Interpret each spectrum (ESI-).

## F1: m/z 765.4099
(765.4097 | 100) [C37H65O14S- (precursor)],
(509.1690 | 3),
(225.0076 | 22) [C6H9O7S-],
(206.9968 | 3) [C6H7O6S-],
(183.1392 | 3),
(164.9861 | 15) [C4H5O5S-],
(152.9863 | 7) [C3H5O5S-],
(148.9915 | 6) [C4H5O4S-],
(134.9760 | 6) [C3H3O4S-],
(125.0246 | 3) [C6H5O3-],
(122.9760 | 4) [C2H3O4S-],
(106.9809 | 4) [C2H3O3S-],
(101.0245 | 3),
(94.9809 | 19) [CH3O3S-],
(87.0089 | 3),
(80.9652 | 83) [HO3S-],
(79.9574 | 14),
(78.9860 | 8) [CH3O2S-],
(71.0139 | 8) [C3H3O2-]
Result: Best ion formula, uncertain: C37H65O14S-. CE 27.5.

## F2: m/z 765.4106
(765.4096 | 100) [C37H65O14S- (precursor)],
(509.1665 | 3),
(225.0076 | 23) [C6H9O7S-],
(206.9961 | 3),
(164.9864 | 15) [C4H5O5S-],
(152.9864 | 7) [C3H5O5S-],
(148.9915 | 6) [C4H5O4S-],
(134.9758 | 5) [C3H3O4S-],
(125.0246 | 4) [C6H5O3-],
(122.9757 | 4) [C2H3O4S-],
(106.9811 | 3) [C2H3O3S-],
(101.0245 | 3) [C4H5O3-],
(94.9809 | 18) [CH3O3S-],
(87.0085 | 3) [C3H3O3-],
(85.0295 | 2),
(80.9652 | 79) [HO3S-],
(79.9574 | 13),
(78.9859 | 7) [CH3O2S-],
(73.0296 | 2),
(71.0138 | 8) [C3H3O2-],
(61.9883 | 26)
Result: Best ion formula, uncertain: C37H65O14S-. CE 27.5.

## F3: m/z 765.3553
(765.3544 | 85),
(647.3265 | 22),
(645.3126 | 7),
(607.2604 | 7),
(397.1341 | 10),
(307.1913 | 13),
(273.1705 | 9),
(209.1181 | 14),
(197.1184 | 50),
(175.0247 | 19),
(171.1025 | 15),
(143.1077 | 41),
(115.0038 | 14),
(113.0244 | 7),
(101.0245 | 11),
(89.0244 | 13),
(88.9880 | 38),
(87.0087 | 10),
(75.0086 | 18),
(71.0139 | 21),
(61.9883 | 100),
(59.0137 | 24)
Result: Fragments with one fitting formula: 171.1025 C9H15O3-, 143.1077 C8H15O2-, 115.0038 C4H3O4-, 113.0244 C5H5O3-, 101.0245 C4H5O3-, 89.0244 C3H5O3-, 87.0087 C3H3O3-, 75.0086 C2H3O3-, 71.0139 C3H3O2-, 59.0137 C2H3O2-. CE 27.5.

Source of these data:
Study organism: Tamarindus indica
MS platform: Q Exactive
Data set: Reference metabolome of Tamarindus indica, several tissues, redundant spectra removed
